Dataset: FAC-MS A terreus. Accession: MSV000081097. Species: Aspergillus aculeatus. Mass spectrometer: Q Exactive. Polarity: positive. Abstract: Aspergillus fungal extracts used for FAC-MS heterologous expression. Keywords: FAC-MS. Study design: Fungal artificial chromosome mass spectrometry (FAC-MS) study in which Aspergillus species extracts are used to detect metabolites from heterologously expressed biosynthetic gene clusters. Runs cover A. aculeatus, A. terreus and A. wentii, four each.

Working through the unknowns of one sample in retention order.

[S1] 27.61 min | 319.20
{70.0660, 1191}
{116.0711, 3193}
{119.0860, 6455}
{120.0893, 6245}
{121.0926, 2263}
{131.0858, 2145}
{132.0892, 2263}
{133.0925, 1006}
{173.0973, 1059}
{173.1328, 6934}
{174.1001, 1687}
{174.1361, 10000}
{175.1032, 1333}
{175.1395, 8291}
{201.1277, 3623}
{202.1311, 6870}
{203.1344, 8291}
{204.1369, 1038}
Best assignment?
Low-mass fragments fit 173.1328 C13H17+, 131.0858 C10H11+, 119.0860 C9H11+, 116.0711 C5H10NO2+, 70.0660 C4H8N+. No confident formula. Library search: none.

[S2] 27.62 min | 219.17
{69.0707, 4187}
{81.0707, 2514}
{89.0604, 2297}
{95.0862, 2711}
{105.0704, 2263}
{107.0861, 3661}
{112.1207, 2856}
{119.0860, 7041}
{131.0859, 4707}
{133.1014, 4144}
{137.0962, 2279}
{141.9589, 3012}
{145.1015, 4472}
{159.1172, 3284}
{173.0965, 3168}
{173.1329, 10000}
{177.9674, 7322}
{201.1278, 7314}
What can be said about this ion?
Low-mass fragments fit 89.0604 C4H9O2+, 69.0707 C5H9+. No confident formula. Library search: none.

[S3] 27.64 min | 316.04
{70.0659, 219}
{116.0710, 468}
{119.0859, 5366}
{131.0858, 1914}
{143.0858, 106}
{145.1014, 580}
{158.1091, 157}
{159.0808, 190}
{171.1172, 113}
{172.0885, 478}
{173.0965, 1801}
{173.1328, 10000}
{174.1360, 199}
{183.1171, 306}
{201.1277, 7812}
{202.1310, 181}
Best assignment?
No confident formula. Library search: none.

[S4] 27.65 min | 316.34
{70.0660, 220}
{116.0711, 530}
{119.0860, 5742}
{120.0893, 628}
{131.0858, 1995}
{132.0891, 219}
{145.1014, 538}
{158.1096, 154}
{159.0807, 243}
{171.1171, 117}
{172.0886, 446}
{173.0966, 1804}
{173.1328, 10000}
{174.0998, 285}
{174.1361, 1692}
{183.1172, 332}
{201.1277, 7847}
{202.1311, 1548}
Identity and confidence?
Low-mass fragments fit 116.0711 C5H10NO2+. No confident formula. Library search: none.

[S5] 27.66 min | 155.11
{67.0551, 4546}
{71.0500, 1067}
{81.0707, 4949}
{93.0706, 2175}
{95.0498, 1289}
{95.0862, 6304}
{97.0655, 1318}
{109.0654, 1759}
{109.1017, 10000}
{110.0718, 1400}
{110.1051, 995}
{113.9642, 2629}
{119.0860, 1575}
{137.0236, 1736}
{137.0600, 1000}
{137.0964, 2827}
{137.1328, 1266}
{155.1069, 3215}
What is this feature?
No confident formula. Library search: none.

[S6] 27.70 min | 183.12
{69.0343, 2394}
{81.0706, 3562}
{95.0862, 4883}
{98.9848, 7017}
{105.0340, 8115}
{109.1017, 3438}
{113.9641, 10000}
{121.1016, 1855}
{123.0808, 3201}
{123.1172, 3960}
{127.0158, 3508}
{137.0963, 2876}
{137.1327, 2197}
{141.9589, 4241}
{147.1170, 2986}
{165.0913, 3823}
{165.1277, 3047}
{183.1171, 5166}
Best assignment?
Low-mass fragments fit 137.1327 C10H17+, 123.1172 C9H15+, 121.1016 C9H13+, 109.1017 C8H13+, 95.0862 C7H11+, 81.0706 C6H9+. No confident formula. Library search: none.

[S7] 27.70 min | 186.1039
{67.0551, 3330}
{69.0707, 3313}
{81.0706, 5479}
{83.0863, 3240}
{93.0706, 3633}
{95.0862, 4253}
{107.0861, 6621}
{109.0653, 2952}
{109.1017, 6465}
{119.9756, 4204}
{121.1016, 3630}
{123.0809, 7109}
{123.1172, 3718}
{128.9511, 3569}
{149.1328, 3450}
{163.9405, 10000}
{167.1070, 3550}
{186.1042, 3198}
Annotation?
Low-mass fragments fit 123.1172 C9H15+, 123.0809 C8H11O+, 121.1016 C9H13+, 109.1017 C8H13+, 109.0653 C7H9O+, 107.0861 C8H11+, 95.0862 C7H11+, 93.0706 C7H9+, 83.0863 C6H11+, 81.0706 C6H9+, 69.0707 C5H9+, 67.0551 C5H7+. No confident formula. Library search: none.

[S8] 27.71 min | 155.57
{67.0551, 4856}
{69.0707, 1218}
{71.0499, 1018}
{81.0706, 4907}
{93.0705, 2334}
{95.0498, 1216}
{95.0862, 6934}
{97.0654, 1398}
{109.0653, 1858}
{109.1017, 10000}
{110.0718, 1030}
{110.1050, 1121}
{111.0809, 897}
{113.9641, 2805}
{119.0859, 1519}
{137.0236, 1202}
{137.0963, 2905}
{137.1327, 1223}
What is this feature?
No confident formula. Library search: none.

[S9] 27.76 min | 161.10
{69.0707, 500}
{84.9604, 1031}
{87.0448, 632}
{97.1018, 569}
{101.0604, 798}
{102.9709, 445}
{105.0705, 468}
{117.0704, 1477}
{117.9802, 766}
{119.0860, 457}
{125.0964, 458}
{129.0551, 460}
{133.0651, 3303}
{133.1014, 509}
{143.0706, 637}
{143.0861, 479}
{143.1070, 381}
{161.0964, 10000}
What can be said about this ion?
Low-mass fragments fit 97.1018 C7H13+, 69.0707 C5H9+. No confident formula. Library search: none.

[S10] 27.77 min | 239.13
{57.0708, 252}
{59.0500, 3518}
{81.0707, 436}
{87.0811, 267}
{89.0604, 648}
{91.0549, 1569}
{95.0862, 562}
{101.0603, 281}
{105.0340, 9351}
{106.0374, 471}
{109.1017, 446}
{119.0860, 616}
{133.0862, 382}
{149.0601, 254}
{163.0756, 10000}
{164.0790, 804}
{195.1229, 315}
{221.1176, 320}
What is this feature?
Low-mass fragments fit 119.0860 C9H11+, 95.0862 C7H11+, 91.0549 C7H7+, 89.0604 C4H9O2+, 59.0500 C3H7O+. No confident formula. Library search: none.

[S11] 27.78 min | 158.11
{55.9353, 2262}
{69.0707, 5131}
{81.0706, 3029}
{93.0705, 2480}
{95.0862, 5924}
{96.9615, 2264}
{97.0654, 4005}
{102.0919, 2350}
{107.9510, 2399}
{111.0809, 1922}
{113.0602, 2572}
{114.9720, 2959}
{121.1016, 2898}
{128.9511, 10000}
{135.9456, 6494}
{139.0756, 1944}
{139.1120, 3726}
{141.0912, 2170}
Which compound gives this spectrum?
Low-mass fragments fit 93.0705 C7H9+. No confident formula. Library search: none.

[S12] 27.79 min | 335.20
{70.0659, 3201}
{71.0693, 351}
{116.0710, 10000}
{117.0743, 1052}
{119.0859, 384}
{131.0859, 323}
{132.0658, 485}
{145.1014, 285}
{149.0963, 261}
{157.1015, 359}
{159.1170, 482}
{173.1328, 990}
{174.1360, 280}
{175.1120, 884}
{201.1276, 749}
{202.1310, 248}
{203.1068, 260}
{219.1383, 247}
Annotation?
Low-mass fragments fit 173.1328 C13H17+, 116.0710 C5H10NO2+, 70.0659 C4H8N+. No confident formula. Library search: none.

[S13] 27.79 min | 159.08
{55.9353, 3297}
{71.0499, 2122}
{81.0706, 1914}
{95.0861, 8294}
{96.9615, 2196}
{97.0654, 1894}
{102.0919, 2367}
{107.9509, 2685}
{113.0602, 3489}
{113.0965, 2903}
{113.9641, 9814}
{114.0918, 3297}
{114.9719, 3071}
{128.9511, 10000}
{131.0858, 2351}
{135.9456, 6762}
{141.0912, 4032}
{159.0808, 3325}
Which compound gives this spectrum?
Low-mass fragments fit 131.0858 C10H11+, 97.0654 C6H9O+, 95.0861 C7H11+, 81.0706 C6H9+, 71.0499 C4H7O+. No confident formula. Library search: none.

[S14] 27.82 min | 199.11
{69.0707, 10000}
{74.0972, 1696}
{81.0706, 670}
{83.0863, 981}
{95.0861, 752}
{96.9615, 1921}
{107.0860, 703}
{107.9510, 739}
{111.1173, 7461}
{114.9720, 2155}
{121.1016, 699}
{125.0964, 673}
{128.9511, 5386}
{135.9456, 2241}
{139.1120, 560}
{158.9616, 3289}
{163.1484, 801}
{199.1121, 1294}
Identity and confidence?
Low-mass fragments fit 125.0964 C8H13O+, 121.1016 C9H13+, 111.1173 C8H15+, 107.0860 C8H11+, 95.0861 C7H11+, 83.0863 C6H11+, 81.0706 C6H9+, 74.0972 C4H12N+, 69.0707 C5H9+. No confident formula. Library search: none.

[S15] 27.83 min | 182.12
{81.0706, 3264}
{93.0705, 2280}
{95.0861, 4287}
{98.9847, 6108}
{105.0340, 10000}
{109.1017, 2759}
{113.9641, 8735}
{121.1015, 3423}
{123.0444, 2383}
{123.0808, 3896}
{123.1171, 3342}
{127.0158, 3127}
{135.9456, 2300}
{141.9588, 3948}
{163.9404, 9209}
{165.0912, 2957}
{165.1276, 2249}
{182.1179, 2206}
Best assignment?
Low-mass fragments fit 109.1017 C8H13+, 95.0861 C7H11+, 93.0705 C7H9+, 81.0706 C6H9+. No confident formula. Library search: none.
